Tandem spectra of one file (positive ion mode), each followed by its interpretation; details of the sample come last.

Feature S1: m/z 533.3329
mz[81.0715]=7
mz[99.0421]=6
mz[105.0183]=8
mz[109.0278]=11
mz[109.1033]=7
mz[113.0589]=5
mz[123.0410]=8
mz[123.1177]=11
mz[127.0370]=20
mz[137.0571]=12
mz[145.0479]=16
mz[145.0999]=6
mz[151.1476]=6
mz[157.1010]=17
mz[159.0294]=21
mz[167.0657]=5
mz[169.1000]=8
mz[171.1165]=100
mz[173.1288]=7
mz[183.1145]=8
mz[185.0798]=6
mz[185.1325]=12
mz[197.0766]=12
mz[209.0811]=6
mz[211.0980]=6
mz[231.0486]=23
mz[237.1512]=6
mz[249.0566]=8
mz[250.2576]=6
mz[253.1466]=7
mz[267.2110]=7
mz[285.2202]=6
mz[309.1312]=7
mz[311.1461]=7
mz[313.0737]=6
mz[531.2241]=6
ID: By mass alone: 171.1165 C13H15+, 169.1000 C13H13+, 157.1010 C12H13+. Elutes at 309 s.

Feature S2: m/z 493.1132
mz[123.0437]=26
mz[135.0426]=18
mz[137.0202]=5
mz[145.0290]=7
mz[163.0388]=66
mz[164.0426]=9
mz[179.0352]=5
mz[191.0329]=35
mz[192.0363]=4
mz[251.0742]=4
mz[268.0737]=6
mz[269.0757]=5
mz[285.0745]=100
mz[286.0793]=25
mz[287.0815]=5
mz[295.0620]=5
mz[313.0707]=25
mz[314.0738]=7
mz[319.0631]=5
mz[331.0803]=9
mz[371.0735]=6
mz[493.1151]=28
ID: C26H21O10+; most likely C26H20O10 as [M+H]+. No structure assigned. Confidence 0.79. Elutes at 311 s.
Chance of each structure for C26H20O10 [M+H]+: 9% O=C(O)C=Cc1ccc2c(c1)OC(c1ccc(O)c(O)c1)C(c1cc(O)c(O)cc1C=CC(=O)O)O2 | 8% O=C(O)C=Cc1ccc2c(c1)OC(c1cc(O)c(O)cc1C=CC(=O)O)C(c1ccc(O)c(O)c1)O2 | 83% something else

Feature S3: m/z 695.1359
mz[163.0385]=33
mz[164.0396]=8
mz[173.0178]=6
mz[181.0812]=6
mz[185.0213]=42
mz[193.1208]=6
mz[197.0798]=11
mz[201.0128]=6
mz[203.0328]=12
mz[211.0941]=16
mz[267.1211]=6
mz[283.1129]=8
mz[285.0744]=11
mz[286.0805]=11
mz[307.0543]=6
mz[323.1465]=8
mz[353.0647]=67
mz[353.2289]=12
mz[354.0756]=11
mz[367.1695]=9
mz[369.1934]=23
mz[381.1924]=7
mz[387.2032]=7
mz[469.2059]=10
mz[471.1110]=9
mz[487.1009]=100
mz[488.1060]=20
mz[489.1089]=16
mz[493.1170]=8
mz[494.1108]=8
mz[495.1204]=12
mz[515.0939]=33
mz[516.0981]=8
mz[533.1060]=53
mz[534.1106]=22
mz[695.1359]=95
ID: C35H28NaO14+; most likely C35H28O14 as [M+Na]+. No structure assigned. This ion alone may not settle the call. Confidence 0.86. Elutes at 311 s.

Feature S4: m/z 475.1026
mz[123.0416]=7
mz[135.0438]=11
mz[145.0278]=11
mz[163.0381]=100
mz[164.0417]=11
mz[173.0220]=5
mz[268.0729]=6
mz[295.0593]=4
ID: Tentative composition C26H19O9+. Confidence 0.75. Elutes at 316 s.

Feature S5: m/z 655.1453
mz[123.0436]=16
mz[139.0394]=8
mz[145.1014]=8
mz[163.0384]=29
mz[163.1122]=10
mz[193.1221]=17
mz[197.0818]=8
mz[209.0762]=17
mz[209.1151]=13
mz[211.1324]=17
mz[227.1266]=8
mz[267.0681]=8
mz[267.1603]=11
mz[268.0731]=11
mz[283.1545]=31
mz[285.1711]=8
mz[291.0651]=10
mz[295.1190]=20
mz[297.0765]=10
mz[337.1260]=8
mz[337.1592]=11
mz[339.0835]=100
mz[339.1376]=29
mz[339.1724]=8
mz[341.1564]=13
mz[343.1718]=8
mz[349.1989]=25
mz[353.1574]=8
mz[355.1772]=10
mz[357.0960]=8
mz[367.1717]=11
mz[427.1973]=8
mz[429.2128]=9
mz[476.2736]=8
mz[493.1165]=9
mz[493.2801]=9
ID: By mass alone: 145.1014 C11H13+, 139.0394 C7H7O3+. Elutes at 318 s.

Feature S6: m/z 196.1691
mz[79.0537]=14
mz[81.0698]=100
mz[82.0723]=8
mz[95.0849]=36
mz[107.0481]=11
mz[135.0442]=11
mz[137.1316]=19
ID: Formula candidates: C12H22NO+ (65% of fragment height). By mass alone: 137.1316 C10H17+, 95.0849 C7H11+, 81.0698 C6H9+. Elutes at 324 s.

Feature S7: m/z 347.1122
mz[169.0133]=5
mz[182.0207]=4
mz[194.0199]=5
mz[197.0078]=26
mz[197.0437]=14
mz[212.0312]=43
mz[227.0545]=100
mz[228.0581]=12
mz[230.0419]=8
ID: Tentative composition C18H19O7+. Confidence 0.54. Elutes at 327 s.

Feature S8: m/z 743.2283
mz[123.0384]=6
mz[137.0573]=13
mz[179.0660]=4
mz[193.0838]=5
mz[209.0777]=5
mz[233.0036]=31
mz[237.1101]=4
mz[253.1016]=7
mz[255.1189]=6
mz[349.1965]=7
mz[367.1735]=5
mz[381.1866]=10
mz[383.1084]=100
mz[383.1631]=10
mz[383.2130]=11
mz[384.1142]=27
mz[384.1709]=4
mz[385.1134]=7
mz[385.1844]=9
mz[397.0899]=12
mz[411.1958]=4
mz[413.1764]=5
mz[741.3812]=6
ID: Tentative composition C38H40NaO14+. Confidence 0.68. Elutes at 329 s.

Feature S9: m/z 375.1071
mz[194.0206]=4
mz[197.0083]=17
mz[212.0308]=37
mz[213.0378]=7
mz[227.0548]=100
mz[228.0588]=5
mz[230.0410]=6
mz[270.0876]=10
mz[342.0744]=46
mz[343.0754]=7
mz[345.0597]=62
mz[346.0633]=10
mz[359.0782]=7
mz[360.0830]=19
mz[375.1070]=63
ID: [M+H]+ of C19H18O8; a weak lead is skullcapflavone II, COc1cccc(O)c1-c1cc(=O)c2c(O)c(OC)c(OC)c(OC)c2o1 or something close to it. Class: Flavonoids. Confidence 0.52. Elutes at 331 s.
Chance of each structure for C19H18O8 [M+H]+: 25% skullcapflavone II, COc1cccc(O)c1-c1cc(=O)c2c(O)c(OC)c(OC)c(OC)c2o1 | 75% something else

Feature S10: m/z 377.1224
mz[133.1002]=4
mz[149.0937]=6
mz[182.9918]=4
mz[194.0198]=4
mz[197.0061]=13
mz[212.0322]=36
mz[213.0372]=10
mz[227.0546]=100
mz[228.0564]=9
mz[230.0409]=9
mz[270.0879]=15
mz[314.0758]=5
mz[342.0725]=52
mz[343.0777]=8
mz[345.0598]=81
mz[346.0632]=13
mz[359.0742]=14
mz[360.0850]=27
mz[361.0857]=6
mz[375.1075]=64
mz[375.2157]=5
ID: Tentative composition C19H21O8+. Elutes at 333 s.

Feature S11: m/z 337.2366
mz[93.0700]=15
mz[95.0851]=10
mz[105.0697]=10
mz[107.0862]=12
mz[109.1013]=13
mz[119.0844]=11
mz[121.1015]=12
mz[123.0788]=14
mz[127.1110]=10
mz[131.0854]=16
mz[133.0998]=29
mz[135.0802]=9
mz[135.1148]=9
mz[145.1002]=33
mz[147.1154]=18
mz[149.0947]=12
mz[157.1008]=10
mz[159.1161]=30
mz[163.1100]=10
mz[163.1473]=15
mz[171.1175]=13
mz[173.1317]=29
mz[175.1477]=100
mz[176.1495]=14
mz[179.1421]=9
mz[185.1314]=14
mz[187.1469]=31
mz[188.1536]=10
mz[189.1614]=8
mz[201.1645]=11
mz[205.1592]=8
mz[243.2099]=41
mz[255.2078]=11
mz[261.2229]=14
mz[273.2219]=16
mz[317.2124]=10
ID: C20H33O4+; most likely C20H32O4 as [M+H]+. No structure assigned. Confidence 0.83. Elutes at 333 s.

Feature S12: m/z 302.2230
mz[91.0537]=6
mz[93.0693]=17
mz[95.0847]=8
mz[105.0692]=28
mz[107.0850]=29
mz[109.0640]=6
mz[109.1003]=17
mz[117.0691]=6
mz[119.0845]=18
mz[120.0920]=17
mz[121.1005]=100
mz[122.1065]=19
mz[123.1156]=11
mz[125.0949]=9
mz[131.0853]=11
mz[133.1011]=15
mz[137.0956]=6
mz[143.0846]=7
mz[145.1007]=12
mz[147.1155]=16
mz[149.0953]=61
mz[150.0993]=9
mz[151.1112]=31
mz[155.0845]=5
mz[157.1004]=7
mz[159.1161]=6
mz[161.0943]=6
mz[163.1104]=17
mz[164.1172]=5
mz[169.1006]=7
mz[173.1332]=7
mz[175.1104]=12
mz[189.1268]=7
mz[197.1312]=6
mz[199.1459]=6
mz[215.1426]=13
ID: Formula candidates: C16H33NO2P+ (92% of fragment height); C18H28N3O+ (92% of fragment height). By mass alone: 121.1005 C9H13+, 107.0850 C8H11+, 105.0692 C8H9+. Elutes at 334 s.

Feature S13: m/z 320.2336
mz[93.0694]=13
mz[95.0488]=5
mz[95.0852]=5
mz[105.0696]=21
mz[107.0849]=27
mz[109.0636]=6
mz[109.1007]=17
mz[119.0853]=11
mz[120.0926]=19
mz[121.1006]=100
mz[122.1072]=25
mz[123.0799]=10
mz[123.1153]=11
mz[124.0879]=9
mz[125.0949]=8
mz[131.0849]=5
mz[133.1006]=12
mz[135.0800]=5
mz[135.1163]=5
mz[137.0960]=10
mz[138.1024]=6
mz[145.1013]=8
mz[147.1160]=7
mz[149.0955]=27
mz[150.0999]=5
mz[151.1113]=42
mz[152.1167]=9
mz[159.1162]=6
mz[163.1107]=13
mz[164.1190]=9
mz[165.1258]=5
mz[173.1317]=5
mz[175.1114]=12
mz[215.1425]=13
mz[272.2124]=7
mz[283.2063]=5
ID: Formula candidates: C18H30N3O2+ (94% of fragment height). By mass alone: 151.1113 C10H15O+, 121.1006 C9H13+, 107.0849 C8H11+. Elutes at 334 s.

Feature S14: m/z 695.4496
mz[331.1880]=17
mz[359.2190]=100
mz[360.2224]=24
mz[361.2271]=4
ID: Tentative composition C40H64NaO8+. Confidence 0.81. Elutes at 334 s.

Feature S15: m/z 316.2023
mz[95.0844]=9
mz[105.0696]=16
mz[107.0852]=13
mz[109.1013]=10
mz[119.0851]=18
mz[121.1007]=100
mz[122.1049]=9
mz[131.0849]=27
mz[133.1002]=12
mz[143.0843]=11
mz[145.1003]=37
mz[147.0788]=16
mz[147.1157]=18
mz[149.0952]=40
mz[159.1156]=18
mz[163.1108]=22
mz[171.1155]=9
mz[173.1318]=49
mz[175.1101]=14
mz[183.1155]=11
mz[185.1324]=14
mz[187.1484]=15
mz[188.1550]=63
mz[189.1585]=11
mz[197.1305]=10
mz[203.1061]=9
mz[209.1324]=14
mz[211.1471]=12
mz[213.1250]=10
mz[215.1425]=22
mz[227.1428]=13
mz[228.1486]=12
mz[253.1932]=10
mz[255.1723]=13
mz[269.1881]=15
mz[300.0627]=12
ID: Formula candidates: C16H31NO3P+ (96% of fragment height); C18H26N3O2+ (100% of fragment height). By mass alone: 173.1318 C13H17+, 145.1003 C11H13+, 121.1007 C9H13+. Elutes at 339 s.

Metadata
Species named by the depositors: Homo sapiens
Acquired on: maXis
Extract: ethanol
Method: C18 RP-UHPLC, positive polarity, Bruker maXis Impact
Material: oregano
Project: CIAO C18-LC-MS/MS Positive Polarity
Tags: fecal, plasma, food
